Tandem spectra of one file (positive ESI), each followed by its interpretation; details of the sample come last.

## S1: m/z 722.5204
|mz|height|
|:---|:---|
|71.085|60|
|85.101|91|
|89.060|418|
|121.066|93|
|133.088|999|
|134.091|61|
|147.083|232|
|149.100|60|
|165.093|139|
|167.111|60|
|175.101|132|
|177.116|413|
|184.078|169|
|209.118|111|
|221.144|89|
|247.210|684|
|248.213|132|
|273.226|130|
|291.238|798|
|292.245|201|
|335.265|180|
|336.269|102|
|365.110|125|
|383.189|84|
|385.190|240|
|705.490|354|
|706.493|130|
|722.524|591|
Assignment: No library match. Formula: undetermined. Precursor loses NH3 to 705.490. Fragments with one fitting formula: 89.060 C4H9O2+, 85.101 C6H13+, 71.085 C5H11+. Possible markers: 89.060 (polyethylene glycol unit). Observed at 7.6 min.

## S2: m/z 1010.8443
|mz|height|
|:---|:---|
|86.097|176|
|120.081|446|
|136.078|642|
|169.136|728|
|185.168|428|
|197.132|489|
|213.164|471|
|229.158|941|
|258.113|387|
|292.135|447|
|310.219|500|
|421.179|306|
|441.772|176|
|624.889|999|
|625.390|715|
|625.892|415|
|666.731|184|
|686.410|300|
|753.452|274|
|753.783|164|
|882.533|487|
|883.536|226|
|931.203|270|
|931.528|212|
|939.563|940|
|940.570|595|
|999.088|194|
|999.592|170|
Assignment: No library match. Formula: undetermined. Fragments with one fitting formula: 120.081 C8H10N+, 86.097 C5H12N+. Possible markers: 120.081 (phenylalanine immonium), 86.097 (leucine or isoleucine immonium). Observed at 5.4 min.

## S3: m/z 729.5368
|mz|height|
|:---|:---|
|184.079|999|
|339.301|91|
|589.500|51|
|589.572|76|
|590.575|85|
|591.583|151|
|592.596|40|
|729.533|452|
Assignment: Tentative composition C41H78O8P+. This scan alone may not settle the call. Some main peaks are unassigned, so the spectrum may be mixed. Observed at 9.6 min.

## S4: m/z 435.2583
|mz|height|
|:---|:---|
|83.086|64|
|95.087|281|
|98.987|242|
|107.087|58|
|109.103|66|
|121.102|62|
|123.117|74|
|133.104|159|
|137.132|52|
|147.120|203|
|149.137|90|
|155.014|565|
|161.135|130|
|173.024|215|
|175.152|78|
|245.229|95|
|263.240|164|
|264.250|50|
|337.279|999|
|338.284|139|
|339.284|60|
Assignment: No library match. Formula: undetermined. Precursor loses H3PO4 to 337.279. Fragments with one fitting formula: 137.132 C10H17+, 123.117 C9H15+, 121.102 C9H13+, 83.086 C6H11+. Observed at 7.2 min.

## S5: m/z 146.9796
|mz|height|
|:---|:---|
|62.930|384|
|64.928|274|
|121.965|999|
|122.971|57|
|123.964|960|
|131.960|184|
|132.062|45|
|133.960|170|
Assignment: Likely inorganic or metal-containing ion. Confidence 0.80. Observed at 13.1 min.

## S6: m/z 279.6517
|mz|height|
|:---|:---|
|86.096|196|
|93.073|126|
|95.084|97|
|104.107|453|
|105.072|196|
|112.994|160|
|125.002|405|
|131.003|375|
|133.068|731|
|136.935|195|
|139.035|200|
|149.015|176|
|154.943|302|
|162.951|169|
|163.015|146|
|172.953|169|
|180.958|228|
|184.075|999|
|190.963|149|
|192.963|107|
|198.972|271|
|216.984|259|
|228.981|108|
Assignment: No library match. Formula: undetermined. Observed at 6.8 min.

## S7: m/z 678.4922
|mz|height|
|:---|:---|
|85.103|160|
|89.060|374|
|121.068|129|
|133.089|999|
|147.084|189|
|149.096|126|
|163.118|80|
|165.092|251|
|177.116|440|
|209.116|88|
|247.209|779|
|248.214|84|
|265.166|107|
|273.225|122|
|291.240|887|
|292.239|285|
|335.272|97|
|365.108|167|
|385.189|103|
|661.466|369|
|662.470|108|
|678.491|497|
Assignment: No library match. Tentative formulas, best first: C36H72NO8S+ (score 0.19, explains 96%). Precursor loses NH3 to 661.466. Fragments with one fitting formula: 89.060 C4H9O2+. Possible markers: 89.060 (polyethylene glycol unit). Observed at 7.6 min.

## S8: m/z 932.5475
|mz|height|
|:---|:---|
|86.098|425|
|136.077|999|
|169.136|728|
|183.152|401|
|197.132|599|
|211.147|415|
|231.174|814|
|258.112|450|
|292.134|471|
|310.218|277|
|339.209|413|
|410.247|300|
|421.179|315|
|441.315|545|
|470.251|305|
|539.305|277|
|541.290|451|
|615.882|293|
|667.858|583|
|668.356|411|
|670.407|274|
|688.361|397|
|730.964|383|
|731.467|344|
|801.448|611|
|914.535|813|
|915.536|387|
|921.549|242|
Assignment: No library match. Formula: undetermined. Precursor loses H2O to 914.535. Fragments with one fitting formula: 86.098 C5H12N+. Possible markers: 86.098 (leucine or isoleucine immonium). Observed at 5.5 min.

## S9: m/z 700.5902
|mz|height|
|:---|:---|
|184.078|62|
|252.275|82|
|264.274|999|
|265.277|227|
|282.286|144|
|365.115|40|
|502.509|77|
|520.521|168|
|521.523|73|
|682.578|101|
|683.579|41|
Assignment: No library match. Formula: undetermined. Precursor loses H2O to 682.578, C6H12O6 to 520.521. Observed at 10.4 min.

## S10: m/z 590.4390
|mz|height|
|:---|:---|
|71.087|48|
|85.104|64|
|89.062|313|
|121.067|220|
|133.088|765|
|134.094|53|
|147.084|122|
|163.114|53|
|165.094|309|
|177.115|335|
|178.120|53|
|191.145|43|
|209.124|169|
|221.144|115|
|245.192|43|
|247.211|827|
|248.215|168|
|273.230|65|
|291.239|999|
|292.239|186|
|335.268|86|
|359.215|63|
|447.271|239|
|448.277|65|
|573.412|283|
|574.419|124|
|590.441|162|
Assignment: Tentative composition C35H60NO6+. This spectrum alone may not be enough to confirm it. Confidence 0.60. Observed at 7.6 min.
Peaks:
  590.441 = C35H60NO6+ precursor
  573.412 = C35H57O6+ loss of NH3
  447.271 = C26H39O6+
  71.087 = C5H11+

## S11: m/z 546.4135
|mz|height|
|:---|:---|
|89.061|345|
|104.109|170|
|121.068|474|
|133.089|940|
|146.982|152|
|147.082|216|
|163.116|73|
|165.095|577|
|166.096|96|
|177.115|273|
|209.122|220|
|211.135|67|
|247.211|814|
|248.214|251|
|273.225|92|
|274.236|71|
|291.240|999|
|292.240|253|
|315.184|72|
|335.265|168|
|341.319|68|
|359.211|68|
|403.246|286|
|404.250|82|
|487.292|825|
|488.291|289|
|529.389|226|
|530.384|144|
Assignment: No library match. Formula: undetermined. Precursor loses NH3 to 529.389. Observed at 7.6 min.

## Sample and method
Source given for the study: food metagenome
Instrument: maXis
Material: Infant_formula_NFS
Setting: liquid
Method: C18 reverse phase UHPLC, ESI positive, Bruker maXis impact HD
Extract: ethanol-water (9:1)
Food category: food_source_plant
Study: GFOP - Food - Beverage - Data set 1
Tags: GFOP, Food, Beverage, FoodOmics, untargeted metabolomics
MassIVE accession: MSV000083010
